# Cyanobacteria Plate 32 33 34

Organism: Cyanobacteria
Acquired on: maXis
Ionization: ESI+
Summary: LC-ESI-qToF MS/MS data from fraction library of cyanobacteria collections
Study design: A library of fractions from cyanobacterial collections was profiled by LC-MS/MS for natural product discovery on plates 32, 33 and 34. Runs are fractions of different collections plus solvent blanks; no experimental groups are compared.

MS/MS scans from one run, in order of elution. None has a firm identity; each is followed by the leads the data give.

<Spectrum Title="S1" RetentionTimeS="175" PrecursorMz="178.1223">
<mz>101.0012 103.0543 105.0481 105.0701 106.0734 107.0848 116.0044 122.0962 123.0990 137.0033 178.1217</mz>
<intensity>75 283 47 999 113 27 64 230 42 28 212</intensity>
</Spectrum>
Likely N-Phenethylpropionamide, CCC(=O)NCCc1ccccc1 (C11H15NO, [M+H]+). Class: Benzene and substituted derivatives. Estimated probability 0.72.
Ranked candidates for C11H15NO [M+H]+: N-Phenethylpropionamide, CCC(=O)NCCc1ccccc1 (72%); not listed (28%)

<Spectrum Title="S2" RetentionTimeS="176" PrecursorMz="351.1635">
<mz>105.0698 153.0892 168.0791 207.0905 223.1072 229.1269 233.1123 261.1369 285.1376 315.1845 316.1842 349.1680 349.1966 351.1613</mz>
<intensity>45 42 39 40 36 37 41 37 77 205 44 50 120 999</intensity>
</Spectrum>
Best ion formula, uncertain: C22H24ClN2+.

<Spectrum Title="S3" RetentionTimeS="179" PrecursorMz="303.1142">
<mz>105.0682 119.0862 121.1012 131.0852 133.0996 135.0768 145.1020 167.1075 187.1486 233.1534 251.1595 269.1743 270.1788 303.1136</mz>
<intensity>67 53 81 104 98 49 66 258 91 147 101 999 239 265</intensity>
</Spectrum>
Small ions: 145.1020 C11H13+, 131.0852 C10H11+, 121.1012 C9H13+, 119.0862 C9H11+.

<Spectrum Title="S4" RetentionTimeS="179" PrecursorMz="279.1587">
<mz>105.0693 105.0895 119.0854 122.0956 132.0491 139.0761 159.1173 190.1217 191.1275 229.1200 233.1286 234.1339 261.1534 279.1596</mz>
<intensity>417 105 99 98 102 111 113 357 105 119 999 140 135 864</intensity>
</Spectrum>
Best ion formula, uncertain: C16H23O4+.

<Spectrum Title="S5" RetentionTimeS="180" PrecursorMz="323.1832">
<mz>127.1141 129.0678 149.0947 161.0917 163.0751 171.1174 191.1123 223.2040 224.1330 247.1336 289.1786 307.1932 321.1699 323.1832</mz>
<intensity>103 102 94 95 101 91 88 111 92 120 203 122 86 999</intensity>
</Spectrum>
Best ion formula, uncertain: C16H28NaO5+.

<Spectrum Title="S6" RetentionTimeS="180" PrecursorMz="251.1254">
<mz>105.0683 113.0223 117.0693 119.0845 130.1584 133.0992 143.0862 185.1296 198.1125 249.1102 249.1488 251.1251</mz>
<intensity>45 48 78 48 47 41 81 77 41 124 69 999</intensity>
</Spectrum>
Ion formula C12H20NaO4+; adduct and structure open.

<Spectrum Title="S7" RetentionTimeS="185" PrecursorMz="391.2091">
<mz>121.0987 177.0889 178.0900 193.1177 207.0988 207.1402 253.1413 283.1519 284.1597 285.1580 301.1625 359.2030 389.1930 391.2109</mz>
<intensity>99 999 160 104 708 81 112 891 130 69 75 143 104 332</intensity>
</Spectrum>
Best ion formula, uncertain: C20H32NaO6+. Estimated probability 0.58.

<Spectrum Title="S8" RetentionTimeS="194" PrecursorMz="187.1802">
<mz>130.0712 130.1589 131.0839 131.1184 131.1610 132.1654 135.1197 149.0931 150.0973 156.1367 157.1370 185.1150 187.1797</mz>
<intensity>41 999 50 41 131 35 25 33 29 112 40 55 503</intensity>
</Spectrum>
Best ion formula, uncertain: C10H23N2O+. The call may need more than this one scan. Estimated probability 0.82.
Ranked candidates for C10H22N2O [M+H]+: 1,1-dibutyl-3-methylurea, CCCCN(CCCC)C(=O)NC (10%); not listed (90%)

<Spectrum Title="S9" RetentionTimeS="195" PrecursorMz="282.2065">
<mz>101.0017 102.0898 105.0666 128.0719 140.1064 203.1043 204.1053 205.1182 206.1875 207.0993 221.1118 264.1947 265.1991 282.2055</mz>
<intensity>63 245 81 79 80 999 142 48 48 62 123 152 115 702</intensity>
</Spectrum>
Ion formula C16H28NO3+; adduct and structure open. This scan alone may not settle the call. Much of the strong signal is not assigned to this ion.

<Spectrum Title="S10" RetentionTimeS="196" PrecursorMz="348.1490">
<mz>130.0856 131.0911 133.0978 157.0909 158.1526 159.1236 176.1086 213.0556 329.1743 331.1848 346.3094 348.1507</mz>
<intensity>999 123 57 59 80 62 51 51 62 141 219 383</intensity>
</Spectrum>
No annotation.

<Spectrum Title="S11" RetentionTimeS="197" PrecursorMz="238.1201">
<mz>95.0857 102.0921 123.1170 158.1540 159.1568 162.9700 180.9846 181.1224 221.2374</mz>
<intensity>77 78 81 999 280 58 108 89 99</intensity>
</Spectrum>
Ion formula C14H17NNaO+; adduct and structure open. Another ion of the same compound would help confirm this. Much of the strong signal is not assigned to this ion.

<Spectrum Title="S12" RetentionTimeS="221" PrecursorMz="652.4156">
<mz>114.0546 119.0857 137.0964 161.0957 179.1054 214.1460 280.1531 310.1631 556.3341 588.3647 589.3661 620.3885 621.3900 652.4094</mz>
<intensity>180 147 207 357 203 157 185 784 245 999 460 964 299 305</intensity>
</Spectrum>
Mass differences fit CH4O to 620.3885. Small ions: 137.0964 C9H13O+, 119.0857 C9H11+, 114.0546 C5H8NO2+.

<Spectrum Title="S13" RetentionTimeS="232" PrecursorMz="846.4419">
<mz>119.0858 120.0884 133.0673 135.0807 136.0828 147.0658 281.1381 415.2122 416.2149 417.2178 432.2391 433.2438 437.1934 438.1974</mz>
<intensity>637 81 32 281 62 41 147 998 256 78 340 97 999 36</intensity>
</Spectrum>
Best ion formula, uncertain: C48H64NO12+. Another ion of the same compound would help confirm this. Estimated probability 0.68.

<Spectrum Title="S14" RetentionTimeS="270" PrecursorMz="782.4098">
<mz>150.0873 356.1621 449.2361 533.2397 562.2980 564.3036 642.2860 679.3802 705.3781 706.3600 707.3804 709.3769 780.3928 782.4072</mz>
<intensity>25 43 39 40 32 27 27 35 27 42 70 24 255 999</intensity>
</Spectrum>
Likely formula C42H57N5O8 ([M+Na]+, ion C42H57N5NaO8+). Class: Peptidomimetics. Another ion of the same compound would help confirm this. Estimated probability 0.92.

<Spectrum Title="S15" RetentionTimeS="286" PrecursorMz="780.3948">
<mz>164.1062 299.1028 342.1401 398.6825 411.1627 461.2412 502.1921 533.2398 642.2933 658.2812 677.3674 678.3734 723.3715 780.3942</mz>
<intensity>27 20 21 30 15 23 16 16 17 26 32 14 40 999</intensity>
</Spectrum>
Not annotated.

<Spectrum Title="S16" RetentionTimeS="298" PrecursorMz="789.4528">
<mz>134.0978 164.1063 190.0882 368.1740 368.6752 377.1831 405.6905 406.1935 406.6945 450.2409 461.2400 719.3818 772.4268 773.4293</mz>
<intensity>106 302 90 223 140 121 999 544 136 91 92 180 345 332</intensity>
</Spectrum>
Best ion formula, uncertain: C43H61N6O8+. Another ion of the same compound would help confirm this.

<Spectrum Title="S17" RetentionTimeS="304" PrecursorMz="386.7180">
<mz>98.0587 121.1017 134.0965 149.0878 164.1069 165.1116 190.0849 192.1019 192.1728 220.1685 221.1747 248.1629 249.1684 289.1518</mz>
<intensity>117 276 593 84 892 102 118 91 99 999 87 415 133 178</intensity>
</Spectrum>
Small ions: 134.0965 C9H12N+, 121.1017 C9H13+.

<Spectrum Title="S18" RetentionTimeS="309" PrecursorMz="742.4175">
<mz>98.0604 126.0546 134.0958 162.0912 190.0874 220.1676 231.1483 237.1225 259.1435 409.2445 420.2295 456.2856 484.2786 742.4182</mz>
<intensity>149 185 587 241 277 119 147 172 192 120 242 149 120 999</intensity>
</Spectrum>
Likely formula C42H55N5O7 ([M+H]+, ion C42H56N5O7+). Class: Peptidomimetics. Estimated probability 0.75.
Ranked candidates for C42H55N5O7 [M+H]+: Cocosamide B, C#CCCCC1OC(=O)CN=C(O)C(Cc2ccccc2)N(C)C(=O)C2CCCN2C(=O)C(Cc2ccccc2)N(C)C(=O)C(C(C)C)N=C(O)C1(C)C (38%); C#CCCCC1OC(=O)C(C)NC(=O)C(Cc2ccccc2)NC(=O)C2CCCN2C(=O)C(Cc2ccccc2)N(C)C(=O)C(C(C)C)NC(=O)C1(C)C (in silico) (3%); not listed (59%)

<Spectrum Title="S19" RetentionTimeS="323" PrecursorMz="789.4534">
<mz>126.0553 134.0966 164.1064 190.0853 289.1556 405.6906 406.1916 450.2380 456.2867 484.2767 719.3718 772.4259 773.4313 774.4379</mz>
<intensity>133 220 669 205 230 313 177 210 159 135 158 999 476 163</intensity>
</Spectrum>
Best ion formula, uncertain: C43H61N6O8+. Another ion of the same compound would help confirm this. Estimated probability 0.71.

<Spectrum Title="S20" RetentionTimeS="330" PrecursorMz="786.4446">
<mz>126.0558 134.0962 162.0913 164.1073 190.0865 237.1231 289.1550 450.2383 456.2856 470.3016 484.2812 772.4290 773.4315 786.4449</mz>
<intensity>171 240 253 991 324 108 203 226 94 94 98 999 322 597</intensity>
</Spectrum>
[M+H]+ of C44H59N5O8; a weak lead is Dudawalamide B, C#CCCCC1OC(=O)C(C)NC(=O)C(Cc2ccc(OC)cc2)N(C)C(=O)C2CCCN2C(=O)C(Cc2ccccc2)N(C)C(=O)C(C(C)C)NC(=O)C1(C)C or something close to it. Class: Peptidomimetics. Estimated probability 0.50.
Ranked candidates for C44H59N5O8 [M+H]+: Dudawalamide B, C#CCCCC1OC(=O)C(C)NC(=O)C(Cc2ccc(OC)cc2)N(C)C(=O)C2CCCN2C(=O)C(Cc2ccccc2)N(C)C(=O)C(C(C)C)NC(=O)C1(C)C (10%); not listed (90%)

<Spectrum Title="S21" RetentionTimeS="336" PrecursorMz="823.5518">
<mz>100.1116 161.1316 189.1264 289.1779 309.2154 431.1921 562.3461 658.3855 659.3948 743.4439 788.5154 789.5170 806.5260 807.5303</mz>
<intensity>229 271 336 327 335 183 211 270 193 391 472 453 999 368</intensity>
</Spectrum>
Mass differences fit NH3 to 806.5260, H2O + NH3 to 788.5154. Small ions: 100.1116 C6H14N+.

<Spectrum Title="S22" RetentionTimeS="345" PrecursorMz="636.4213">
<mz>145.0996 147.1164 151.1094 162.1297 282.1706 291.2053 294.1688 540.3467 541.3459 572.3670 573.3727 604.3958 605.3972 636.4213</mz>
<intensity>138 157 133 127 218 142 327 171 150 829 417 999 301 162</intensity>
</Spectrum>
Candidate ion formulas, none certain: C32H59N3NaO8+, score 0.08. Mass differences fit CH4O to 604.3958. Small ions: 147.1164 C11H15+.

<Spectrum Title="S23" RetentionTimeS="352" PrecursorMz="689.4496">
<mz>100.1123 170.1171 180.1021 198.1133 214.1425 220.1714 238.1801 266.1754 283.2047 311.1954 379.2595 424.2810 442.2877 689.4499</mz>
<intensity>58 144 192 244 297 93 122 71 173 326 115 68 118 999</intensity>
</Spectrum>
Best ion formula, uncertain: C37H61N4O8+. Estimated probability 0.51.

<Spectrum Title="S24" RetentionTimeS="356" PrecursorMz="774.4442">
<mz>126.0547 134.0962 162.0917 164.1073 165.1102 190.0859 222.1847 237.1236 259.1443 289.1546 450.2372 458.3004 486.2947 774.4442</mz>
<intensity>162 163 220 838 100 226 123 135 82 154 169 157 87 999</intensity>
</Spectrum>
Small ions: 164.1073 C10H14NO+, 134.0962 C9H12N+.

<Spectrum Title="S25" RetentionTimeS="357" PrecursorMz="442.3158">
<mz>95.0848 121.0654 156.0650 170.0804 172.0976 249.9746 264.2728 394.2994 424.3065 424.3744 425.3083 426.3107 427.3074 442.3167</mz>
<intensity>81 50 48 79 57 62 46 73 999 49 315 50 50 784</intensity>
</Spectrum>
Best ion formula, uncertain: C24H44NO6+. Estimated probability 0.78.

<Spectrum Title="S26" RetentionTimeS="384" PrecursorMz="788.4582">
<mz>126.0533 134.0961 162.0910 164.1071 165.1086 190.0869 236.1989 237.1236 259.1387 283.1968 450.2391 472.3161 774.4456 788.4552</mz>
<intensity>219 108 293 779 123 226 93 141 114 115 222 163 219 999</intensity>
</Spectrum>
Small ions: 134.0961 C9H12N+.

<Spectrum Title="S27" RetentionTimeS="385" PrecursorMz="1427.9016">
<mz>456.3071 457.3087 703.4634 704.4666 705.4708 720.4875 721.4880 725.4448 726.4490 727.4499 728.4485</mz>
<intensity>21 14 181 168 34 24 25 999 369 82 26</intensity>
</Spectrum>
Ion formula C76H124N8NaO16+; adduct and structure open. Another ion of the same compound would help confirm this. Much of the strong signal is not assigned to this ion.

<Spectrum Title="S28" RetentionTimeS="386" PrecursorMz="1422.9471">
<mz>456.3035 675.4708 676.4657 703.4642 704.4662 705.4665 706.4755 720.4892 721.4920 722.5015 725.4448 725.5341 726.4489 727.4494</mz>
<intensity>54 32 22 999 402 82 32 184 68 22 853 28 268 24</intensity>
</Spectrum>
Ion formula C76H128N9O16+; adduct and structure open. Another ion of the same compound would help confirm this. Much of the strong signal is not assigned to this ion.

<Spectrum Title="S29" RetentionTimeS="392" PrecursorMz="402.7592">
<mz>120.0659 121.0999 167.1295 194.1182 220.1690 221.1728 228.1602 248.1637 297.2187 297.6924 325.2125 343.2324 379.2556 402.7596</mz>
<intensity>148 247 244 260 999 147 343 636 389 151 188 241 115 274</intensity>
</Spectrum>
Small ions: 120.0659 C4H10NO3+.
